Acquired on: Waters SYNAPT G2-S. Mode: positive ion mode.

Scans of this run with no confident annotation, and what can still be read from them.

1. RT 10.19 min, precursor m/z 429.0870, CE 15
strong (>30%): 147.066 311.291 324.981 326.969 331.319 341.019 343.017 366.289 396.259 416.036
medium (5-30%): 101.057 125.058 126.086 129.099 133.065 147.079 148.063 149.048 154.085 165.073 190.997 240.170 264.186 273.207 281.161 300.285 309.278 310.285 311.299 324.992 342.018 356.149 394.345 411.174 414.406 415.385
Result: No confident formula. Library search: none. The spectrum may be mixed.

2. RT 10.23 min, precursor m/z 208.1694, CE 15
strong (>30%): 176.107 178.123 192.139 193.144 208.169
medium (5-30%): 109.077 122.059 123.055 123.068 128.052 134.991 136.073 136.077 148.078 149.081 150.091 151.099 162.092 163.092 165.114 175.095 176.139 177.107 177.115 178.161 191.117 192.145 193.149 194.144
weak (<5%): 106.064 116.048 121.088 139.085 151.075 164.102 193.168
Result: Ion formula C13H22NO+; adduct and structure open. This ion alone may not settle the call.

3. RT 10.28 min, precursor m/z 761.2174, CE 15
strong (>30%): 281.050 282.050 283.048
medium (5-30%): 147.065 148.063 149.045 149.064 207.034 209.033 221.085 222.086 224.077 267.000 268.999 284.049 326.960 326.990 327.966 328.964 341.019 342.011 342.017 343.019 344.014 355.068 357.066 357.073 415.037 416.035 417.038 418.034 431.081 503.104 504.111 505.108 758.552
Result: Small ions: 149.045 C5H9O5+, 147.065 C6H11O4+. No confident formula. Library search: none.

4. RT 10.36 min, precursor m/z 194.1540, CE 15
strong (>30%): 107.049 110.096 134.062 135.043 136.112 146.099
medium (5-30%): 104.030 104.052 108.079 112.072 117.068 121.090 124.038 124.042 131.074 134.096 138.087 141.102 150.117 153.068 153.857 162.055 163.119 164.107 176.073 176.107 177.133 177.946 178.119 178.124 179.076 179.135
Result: Best ion formula, uncertain: C12H20NO+. Much of the strong signal is not assigned to this ion.

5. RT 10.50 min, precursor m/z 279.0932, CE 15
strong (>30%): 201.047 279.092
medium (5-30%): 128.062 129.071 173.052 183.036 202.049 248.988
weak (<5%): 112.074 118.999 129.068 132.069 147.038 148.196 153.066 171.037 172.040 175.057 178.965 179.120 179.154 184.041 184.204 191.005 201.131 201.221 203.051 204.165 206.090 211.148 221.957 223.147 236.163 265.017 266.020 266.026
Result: Losses from the precursor: C6H6 to 201.047. [M+H]+ of C18H15OP; best candidate, uncertain: Triphenylphosphine oxide, O=P(c1ccccc1)(c1ccccc1)c1ccccc1. A better scan would help confirm this.
Structure candidates for C18H15OP [M+H]+, most likely first: Triphenylphosphine oxide, O=P(c1ccccc1)(c1ccccc1)c1ccccc1: 0.58; something else: 0.42

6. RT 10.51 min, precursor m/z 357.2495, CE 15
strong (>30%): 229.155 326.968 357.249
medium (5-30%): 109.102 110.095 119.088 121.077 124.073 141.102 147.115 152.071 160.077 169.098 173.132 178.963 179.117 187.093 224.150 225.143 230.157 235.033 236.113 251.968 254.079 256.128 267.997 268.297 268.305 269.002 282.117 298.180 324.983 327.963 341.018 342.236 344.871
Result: Small ions: 173.132 C13H17+, 152.071 C8H10NO2+. No confident formula. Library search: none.

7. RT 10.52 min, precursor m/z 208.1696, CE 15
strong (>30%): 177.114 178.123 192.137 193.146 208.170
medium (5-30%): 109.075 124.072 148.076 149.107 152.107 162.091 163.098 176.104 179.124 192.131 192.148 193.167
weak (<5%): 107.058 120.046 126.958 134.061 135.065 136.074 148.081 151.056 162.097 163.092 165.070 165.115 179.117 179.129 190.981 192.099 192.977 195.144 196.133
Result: Losses from the precursor: C4H8 to 152.107. Assigned ions: 192.137 C12H18NO+, 178.123 C11H16NO+, 152.107 C9H14NO+. Best ion formula, uncertain: C13H22NO+.
Structure candidates for C13H21NO [M+H]+, most likely first: CC(C)(C)c1ccc(O)c(C(C)(C)C)n1 (in silico): 0.16; something else: 0.84

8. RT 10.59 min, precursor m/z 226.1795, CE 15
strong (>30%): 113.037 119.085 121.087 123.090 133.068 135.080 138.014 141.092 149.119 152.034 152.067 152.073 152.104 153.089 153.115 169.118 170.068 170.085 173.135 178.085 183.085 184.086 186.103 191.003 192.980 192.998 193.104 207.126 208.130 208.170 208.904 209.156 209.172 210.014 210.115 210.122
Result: Losses from the precursor: H2O to 208.170. Fragment formulas: 208.170 C13H22NO+, 141.092 C8H13O2+, 119.085 C9H11+. Best ion formula, uncertain: C13H24NO2+. Much of the strong signal is not assigned to this ion.

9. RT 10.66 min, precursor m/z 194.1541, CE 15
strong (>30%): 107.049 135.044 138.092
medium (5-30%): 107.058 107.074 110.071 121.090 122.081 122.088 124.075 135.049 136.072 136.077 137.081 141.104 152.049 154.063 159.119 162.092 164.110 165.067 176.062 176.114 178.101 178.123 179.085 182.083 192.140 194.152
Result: Losses from the precursor: C4H8 to 138.092. Small ions: 138.092 C8H12NO+, 107.049 C7H7O+. No confident formula. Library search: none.

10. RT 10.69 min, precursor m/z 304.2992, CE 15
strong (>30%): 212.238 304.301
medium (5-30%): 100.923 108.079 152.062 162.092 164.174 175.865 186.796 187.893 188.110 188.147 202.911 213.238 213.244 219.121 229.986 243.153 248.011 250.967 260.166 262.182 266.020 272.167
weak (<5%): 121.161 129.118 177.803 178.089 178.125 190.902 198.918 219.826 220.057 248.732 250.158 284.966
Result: [M]+ of C21H38N; a weak lead is Benzododecinium, CCCCCCCCCCCC[N+](C)(C)Cc1ccccc1 or something close to it.
Structure candidates for C21H38N [M]+, most likely first: Benzododecinium, CCCCCCCCCCCC[N+](C)(C)Cc1ccccc1: 0.56; something else: 0.44

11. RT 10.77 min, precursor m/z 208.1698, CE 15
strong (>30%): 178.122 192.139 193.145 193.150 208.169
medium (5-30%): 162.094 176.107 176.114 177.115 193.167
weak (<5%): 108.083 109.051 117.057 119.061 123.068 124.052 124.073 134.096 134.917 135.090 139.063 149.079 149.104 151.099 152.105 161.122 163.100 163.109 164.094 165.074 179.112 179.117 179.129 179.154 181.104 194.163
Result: Best ion formula, uncertain: C13H22NO+. A better scan would help confirm this.

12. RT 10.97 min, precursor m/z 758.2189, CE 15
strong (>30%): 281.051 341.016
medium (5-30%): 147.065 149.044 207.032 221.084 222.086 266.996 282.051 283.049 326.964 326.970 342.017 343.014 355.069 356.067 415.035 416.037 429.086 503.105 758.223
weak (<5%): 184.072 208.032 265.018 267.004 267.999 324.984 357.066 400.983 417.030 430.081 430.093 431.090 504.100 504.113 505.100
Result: Small ions: 149.044 C5H9O5+, 147.065 C6H11O4+. No confident formula. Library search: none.

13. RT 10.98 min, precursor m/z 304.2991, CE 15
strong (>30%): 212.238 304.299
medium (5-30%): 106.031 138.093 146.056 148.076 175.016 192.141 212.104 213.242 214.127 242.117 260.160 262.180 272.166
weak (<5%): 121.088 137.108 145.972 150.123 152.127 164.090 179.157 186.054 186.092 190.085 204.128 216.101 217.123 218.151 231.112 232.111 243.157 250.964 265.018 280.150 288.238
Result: [M]+ of C21H38N; a weak lead is Benzododecinium, CCCCCCCCCCCC[N+](C)(C)Cc1ccccc1 or something close to it.
Structure candidates for C21H38N [M]+, most likely first: Benzododecinium, CCCCCCCCCCCC[N+](C)(C)Cc1ccccc1: 0.56; something else: 0.44

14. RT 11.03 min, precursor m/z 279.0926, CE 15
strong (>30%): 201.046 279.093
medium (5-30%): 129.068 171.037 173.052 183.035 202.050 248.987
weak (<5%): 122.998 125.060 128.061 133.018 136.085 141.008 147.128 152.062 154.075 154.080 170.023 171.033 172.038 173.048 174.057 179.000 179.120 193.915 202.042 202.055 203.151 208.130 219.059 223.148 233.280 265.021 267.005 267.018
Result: Losses from the precursor: C6H6 to 201.046. Best ion formula, uncertain: C18H16OP+. This spectrum alone may not be enough to confirm it.
Structure candidates for C18H15OP [M+H]+, most likely first: Triphenylphosphine oxide, O=P(c1ccccc1)(c1ccccc1)c1ccccc1: 0.40; something else: 0.60

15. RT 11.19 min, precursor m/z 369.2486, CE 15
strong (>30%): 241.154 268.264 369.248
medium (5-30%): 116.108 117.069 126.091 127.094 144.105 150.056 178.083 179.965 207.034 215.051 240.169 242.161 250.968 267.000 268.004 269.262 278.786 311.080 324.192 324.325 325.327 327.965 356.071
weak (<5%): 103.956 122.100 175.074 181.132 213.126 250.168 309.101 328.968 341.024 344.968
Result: Losses from the precursor: C2H7N to 324.192. Small ions: 126.091 C7H12NO+, 117.069 C9H9+. No confident formula. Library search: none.
